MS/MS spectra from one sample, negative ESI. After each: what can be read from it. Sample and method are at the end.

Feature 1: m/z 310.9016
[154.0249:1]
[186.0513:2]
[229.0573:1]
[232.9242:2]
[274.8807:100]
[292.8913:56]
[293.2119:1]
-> Reads as inorganic or metal-containing ion. Confidence 0.80. Observed at 0.7 min. Collision energy 30.

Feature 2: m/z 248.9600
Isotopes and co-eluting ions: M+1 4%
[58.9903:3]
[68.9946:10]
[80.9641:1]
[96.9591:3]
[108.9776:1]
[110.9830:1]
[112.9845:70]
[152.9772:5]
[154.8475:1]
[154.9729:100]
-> Reads as inorganic or metal-containing ion. Confidence 0.80. Observed at 0.7 min. Collision energy 30.

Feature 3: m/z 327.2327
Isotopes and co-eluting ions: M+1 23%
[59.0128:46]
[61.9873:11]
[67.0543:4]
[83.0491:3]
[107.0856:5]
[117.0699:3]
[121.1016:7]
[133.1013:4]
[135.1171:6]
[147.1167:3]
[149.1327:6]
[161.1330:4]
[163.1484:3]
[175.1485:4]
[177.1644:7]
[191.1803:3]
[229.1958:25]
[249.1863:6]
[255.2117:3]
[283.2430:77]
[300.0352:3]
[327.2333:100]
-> No annotation. Observed at 0.8 min. Collision energy 30.

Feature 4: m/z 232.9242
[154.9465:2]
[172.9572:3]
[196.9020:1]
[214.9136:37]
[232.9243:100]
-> Reads as inorganic or metal-containing ion. Confidence 0.80. Observed at 0.8 min. Collision energy 30.

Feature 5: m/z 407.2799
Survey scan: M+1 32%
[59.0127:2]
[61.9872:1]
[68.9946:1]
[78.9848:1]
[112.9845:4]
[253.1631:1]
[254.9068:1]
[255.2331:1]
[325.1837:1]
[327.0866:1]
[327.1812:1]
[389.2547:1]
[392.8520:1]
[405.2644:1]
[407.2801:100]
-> Tentative composition C24H39O5-. Observed at 0.8 min. Collision energy 30.

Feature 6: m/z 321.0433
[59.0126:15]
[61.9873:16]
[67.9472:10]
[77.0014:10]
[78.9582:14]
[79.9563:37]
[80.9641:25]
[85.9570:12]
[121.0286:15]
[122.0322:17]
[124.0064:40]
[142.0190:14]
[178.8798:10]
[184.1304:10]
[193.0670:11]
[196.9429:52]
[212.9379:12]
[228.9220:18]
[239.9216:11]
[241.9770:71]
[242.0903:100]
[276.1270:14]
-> Composition C15H13O6S-; not identified further. This scan alone may not settle the call. Much of the strong signal is not assigned to this ion. Observed at 0.8 min. Collision energy 30.

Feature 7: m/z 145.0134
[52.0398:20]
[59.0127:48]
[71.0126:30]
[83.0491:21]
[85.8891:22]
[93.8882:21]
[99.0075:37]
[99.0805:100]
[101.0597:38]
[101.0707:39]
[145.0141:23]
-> Composition C5H5O5-; not identified further. The spectrum may be mixed. Observed at 0.8 min. Collision energy 30.

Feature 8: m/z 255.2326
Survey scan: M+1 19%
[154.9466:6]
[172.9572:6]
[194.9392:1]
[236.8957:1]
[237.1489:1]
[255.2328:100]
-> Tentative composition C16H31O2-. Possibly formed in the source. Observed at 0.8 min. Collision energy 30.

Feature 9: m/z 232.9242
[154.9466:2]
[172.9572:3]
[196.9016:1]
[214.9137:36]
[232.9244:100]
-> Reads as inorganic or metal-containing ion. Confidence 0.80. Observed at 0.8 min. Collision energy 30.

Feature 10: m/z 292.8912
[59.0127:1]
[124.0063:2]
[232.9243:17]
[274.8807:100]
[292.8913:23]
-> Tentative composition C5H3Cl2O8S-. Confidence 0.70. Observed at 0.8 min. Collision energy 30.
Fragment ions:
292.8913 precursor
274.8807 C5HCl2O7S- (loss of H2O)
232.9243 C4H3Cl2O7- (loss of COS)

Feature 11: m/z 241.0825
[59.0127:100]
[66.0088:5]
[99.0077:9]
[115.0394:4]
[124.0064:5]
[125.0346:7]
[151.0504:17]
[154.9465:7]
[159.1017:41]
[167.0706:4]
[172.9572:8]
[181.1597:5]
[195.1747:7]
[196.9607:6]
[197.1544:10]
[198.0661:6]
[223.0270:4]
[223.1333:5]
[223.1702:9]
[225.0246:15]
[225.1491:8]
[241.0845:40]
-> Tentatively Thymidine, Cc1cn(C2CC(O)C(CO)O2)c(=O)[nH]c1=O (C10H14N2O5, [M-H]-). Confidence 0.61. The spectrum may be mixed. Observed at 0.8 min. Collision energy 30.
Possible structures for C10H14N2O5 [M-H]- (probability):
Thymidine, Cc1cn(C2CC(O)C(CO)O2)c(=O)[nH]c1=O 0.61
COc1ccn(C2CC(O)C(CO)O2)c(=O)n1 0.03
something else 0.36
Fragment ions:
167.0706 C9H11O3- (loss of CH2N2O2)
151.0504 C7H7N2O2- (loss of C3H6O3)
125.0346 C5H5N2O2- (loss of C5H8O3)
115.0394 C5H7O3- (loss of C5H6N2O2)
99.0077 C4H3O3- (loss of C6H10N2O2)
59.0127 C2H3O2- (loss of C8H10N2O3)

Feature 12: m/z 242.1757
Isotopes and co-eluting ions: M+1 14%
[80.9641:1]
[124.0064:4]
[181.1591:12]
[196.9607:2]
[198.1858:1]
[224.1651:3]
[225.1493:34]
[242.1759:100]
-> Tentative composition C13H24NO3-. The call may need more than this one scan. Observed at 0.8 min. Collision energy 30.

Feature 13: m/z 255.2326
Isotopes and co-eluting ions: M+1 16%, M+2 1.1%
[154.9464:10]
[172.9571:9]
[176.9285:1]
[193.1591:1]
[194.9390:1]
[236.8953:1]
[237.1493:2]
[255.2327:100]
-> Ion C16H31O2-, likely [M-H]- of C16H32O2; structure open. Observed at 0.9 min. Collision energy 30.

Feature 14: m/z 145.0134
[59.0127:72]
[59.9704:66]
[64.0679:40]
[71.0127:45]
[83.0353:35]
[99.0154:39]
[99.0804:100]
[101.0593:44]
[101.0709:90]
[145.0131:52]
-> Tentative composition C5H5O5-. This scan alone may not settle the call. The spectrum may be mixed. Observed at 0.9 min. Collision energy 30.

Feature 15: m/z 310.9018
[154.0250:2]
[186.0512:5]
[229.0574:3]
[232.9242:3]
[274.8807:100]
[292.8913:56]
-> Reads as inorganic or metal-containing ion. Confidence 0.80. Observed at 0.9 min. Collision energy 30.

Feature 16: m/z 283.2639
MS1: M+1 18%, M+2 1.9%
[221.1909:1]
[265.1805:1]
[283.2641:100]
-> Composition C18H35O2-; not identified further. This scan alone may not settle the call. Observed at 0.9 min. Collision energy 30.

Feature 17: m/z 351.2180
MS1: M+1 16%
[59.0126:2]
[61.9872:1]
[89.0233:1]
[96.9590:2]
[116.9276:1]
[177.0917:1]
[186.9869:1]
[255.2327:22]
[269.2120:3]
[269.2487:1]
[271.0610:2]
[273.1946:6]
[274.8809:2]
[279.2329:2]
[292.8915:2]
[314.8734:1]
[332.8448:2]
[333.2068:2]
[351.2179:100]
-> No annotation. Observed at 0.9 min. Collision energy 30.

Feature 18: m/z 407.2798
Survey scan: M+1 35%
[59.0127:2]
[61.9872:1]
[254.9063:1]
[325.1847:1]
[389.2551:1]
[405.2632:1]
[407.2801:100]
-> Tentative composition C24H39O5-. This scan alone may not settle the call. Observed at 0.9 min. Collision energy 30.

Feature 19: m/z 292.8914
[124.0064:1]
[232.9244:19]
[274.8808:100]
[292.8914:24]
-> Tentative composition C5H3Cl2O8S-. Confidence 0.70. Observed at 0.9 min. Collision energy 30.
Fragment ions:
292.8914 precursor
274.8808 C5HCl2O7S- (loss of H2O)
232.9244 C4H3Cl2O7- (loss of COS)

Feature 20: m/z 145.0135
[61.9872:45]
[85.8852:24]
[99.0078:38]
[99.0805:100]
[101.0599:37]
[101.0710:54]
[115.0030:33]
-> Tentative composition C5H5O5-. This scan alone may not settle the call. The spectrum may be mixed. Observed at 0.9 min. Collision energy 30.

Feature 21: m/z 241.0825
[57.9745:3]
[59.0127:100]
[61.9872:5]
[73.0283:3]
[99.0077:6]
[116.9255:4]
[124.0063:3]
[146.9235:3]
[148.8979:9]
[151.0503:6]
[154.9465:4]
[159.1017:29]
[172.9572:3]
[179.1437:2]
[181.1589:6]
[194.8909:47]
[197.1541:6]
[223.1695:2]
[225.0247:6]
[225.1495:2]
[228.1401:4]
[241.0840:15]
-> Tentatively Thymidine, Cc1cn(C2CC(O)C(CO)O2)c(=O)[nH]c1=O (C10H14N2O5, [M-H]-). Class: Pyrimidine nucleosides. Confidence 0.60. The spectrum may be mixed. Observed at 0.9 min. Collision energy 30.
Possible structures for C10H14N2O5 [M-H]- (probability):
Thymidine, Cc1cn(C2CC(O)C(CO)O2)c(=O)[nH]c1=O 0.60
COc1ccn(C2CC(O)C(CO)O2)c(=O)n1 0.03
something else 0.37
Fragment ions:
241.0840 precursor
151.0503 C7H7N2O2- (loss of C3H6O3)
99.0077 C4H3O3- (loss of C6H10N2O2)
59.0127 C2H3O2- (loss of C8H10N2O3)

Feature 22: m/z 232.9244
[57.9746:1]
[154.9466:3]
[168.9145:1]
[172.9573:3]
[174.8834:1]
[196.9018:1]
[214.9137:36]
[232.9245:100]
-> Reads as inorganic or metal-containing ion. Confidence 0.80. Observed at 0.9 min. Collision energy 30.

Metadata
Sample origin: Mus musculus
Acquired on: Thermo Q Exactive HF-X Orbitrap
Study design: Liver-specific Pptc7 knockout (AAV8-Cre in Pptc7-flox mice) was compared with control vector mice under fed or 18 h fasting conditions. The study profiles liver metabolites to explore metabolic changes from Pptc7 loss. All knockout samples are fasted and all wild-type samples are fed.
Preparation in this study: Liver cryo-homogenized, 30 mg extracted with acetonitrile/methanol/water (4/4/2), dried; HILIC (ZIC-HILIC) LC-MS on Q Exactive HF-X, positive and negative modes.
Extract: acetonitrile/methanol/water 4/4/2
Material: Liver
Method: HILIC negative mode
Genotype: hepatic Pptc7 knockout
Treatment: fasting 18 h
Project: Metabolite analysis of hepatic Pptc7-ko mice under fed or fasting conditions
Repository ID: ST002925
